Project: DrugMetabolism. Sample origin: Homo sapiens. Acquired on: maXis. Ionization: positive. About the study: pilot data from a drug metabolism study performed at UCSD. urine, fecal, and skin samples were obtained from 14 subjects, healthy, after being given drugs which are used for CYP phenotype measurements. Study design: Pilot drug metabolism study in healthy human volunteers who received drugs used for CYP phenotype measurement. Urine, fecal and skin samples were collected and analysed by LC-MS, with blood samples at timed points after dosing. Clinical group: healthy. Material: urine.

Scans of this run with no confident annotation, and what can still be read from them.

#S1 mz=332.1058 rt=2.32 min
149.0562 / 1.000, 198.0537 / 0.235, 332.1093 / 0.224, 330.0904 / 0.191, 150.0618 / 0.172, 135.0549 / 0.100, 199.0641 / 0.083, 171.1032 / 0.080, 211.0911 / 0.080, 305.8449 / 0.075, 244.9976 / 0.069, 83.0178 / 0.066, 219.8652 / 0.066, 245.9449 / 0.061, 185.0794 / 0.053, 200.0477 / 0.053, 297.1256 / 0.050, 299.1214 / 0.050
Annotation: Tentatively COc1c(C)cnc(CS(=O)c2nc3ccc(O)cc3[nH]2)c1C (C16H17N3O3S, [M+H]+). A better scan would help confirm this.
Chance of each structure for C16H17N3O3S [M+H]+: COc1c(C)cnc(CS(=O)c2nc3ccc(O)cc3[nH]2)c1C, p=0.68; other, p=0.32
Peak assignments: 211.0911 C10H15N2OS+; 198.0537 C12H8NO2+; 135.0549 C7H7N2O+

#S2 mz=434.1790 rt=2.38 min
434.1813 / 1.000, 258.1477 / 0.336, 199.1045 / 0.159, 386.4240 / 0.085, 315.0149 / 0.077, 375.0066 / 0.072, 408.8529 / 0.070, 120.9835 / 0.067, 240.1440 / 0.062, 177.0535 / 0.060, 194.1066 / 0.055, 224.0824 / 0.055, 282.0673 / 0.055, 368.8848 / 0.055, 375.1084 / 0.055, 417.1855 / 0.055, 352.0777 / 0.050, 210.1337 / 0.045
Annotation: Mass differences fit C6H8O6 to 258.1477.

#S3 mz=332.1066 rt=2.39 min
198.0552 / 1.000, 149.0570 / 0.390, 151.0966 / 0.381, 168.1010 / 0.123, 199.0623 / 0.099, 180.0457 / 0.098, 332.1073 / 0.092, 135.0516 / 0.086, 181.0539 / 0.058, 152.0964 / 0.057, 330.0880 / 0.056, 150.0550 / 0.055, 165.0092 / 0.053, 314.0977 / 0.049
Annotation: Ion C16H18N3O3S+, likely [M+H]+ of C16H17N3O3S; structure open.
Chance of each structure for C16H17N3O3S [M+H]+: COc1c(C)cnc(CS(=O)c2nc3ccc(O)cc3[nH]2)c1C, p=0.49; COc1c(C)cnc(CS(=O)c2nc3c([nH]2)C=CCC3=O)c1C, p=0.15; other, p=0.36
Peak assignments: 332.1073 C16H18N3O3S+ precursor; 314.0977 C16H16N3O2S+ loss of H2O; 198.0552 C12H8NO2+; 180.0457 C9H10NOS+; 168.1010 C9H14NO2+; 165.0092 C7H5N2OS+; 150.0550 C8H8NO2+

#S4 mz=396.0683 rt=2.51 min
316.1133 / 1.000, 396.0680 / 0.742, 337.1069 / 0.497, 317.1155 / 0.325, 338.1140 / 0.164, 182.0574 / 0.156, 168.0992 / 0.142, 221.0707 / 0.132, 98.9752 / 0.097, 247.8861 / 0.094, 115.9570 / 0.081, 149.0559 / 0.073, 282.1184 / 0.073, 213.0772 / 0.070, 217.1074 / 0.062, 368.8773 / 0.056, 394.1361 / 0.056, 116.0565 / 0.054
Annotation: Ion C16H18N3O5S2+, likely [M+H]+ of C16H17N3O5S2; structure open. A better scan would help confirm this.
Chance of each structure for C16H17N3O5S2 [M+H]+: COc1c(C)cnc(CSc2nc3ccc(OS(=O)(=O)O)cc3[nH]2)c1C (in silico), p=0.13; other, p=0.87
Peak assignments: 396.0680 C16H18N3O5S2+ precursor; 316.1133 C16H18N3O2S+ loss of SO3; 221.0707 C14H9N2O+; 149.0559 C4H9N2O4+; 98.9752 H3O4S+

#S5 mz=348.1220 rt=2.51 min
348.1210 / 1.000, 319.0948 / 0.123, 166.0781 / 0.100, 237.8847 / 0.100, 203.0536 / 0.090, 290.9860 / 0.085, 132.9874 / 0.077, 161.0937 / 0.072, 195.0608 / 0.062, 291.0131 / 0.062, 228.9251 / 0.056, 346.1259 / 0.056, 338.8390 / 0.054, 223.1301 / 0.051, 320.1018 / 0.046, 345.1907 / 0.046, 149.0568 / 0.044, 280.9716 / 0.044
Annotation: Ion formula probably C21H18NO4+. A better scan would help confirm this.

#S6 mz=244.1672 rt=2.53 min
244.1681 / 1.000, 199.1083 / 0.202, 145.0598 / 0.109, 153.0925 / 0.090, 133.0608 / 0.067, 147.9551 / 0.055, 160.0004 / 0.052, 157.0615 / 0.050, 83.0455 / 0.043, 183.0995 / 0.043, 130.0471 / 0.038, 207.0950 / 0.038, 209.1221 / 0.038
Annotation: Ion formula probably C16H22NO+.

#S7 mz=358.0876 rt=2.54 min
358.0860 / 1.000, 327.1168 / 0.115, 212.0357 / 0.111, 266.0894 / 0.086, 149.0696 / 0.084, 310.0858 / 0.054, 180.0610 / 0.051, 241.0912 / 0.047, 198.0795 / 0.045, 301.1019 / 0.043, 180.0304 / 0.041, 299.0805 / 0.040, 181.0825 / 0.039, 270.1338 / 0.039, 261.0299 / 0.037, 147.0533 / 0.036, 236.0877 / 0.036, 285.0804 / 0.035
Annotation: Ion formula probably C17H16N3O4S+. A better scan would help confirm this.
Chance of each structure for C17H17N3O5S [M+H-H2O]+: COc1ccc2nc(S(=O)Cc3ncc(C(=O)O)c(OC)c3C)[nH]c2c1, p=0.30; other, p=0.70
Peak assignments: 358.0860 C17H16N3O4S+ precursor; 299.0805 C16H15N2O2S+ loss of CHNO2; 266.0894 C15H12N3O2+ loss of C2H4O2S; 212.0357 C9H10NO3S+; 180.0304 C5H10NO4S+; 149.0696 C8H9N2O+; 147.0533 C8H7N2O+

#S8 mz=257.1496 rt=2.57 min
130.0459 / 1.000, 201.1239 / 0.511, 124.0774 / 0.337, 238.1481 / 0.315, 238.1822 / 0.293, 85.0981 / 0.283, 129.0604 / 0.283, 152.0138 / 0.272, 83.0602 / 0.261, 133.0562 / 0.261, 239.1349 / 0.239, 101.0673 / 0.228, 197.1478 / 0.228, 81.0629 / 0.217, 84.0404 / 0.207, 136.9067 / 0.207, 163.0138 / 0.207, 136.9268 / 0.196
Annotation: Ion formula probably C12H21N2O4+. A better scan would help confirm this. Much of the strong signal is not assigned to this ion.

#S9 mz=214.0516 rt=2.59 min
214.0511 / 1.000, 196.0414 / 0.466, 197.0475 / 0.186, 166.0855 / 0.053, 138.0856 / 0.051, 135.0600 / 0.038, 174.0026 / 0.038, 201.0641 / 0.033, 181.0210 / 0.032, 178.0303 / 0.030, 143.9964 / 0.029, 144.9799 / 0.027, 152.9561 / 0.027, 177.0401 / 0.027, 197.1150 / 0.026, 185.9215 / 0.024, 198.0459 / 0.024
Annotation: Ion formula probably C9H12NO3S+. A better scan would help confirm this.
Peak assignments: 214.0511 C9H12NO3S+ precursor; 196.0414 C9H10NO2S+ loss of H2O; 178.0303 C9H8NOS+ loss of 2 H2O; 166.0855 C9H12NO2+ loss of OS

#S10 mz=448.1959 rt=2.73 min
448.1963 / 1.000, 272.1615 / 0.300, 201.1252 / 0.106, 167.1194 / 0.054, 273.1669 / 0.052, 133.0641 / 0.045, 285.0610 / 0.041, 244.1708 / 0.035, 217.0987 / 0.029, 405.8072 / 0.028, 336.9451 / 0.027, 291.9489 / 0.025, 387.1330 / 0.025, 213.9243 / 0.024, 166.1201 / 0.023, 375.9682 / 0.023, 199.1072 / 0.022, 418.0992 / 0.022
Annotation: Ion C23H30NO8+, likely [M+H]+ of C23H29NO8; structure open. A better scan would help confirm this.
Peak assignments: 448.1963 C23H30NO8+ precursor; 285.0610 C12H13O8+; 272.1615 C17H22NO2+; 244.1708 C16H22NO+; 217.0987 C17H13+; 201.1252 C14H17O+; 133.0641 C9H9O+

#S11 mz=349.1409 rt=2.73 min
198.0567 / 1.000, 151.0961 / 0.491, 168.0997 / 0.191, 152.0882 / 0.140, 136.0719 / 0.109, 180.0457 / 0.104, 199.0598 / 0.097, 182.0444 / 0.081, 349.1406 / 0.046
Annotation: Ion formula probably C20H22NaO4+. Another ion of the same compound would help confirm this. Much of the strong signal is not assigned to this ion.

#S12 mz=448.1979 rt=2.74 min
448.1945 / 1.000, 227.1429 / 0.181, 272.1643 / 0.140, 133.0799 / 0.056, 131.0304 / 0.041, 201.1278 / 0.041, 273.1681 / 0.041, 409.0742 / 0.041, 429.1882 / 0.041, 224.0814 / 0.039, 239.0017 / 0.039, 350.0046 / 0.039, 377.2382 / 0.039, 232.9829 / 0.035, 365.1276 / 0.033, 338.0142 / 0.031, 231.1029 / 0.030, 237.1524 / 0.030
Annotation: Composition C23H30NO8+; not identified further. A better scan would help confirm this.

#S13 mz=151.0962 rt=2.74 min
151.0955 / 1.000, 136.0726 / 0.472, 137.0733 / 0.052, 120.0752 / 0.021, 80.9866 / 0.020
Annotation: Ion formula probably C7H11N4+.

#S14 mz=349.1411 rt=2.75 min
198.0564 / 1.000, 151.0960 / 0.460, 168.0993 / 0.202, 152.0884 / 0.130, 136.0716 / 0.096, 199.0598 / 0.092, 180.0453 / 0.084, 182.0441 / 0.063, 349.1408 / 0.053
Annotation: Ion formula probably C20H22NaO4+. Another ion of the same compound would help confirm this. Much of the strong signal is not assigned to this ion.

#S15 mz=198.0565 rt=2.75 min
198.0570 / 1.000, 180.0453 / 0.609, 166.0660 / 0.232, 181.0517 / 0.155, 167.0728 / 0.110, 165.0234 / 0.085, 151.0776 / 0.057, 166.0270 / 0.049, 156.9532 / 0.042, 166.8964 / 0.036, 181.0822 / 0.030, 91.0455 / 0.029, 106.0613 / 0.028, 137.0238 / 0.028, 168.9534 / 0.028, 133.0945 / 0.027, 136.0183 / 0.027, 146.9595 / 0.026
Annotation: Ion formula probably C9H12NO2S+.
Peak assignments: 198.0570 C9H12NO2S+ precursor; 180.0453 C9H10NOS+ loss of H2O
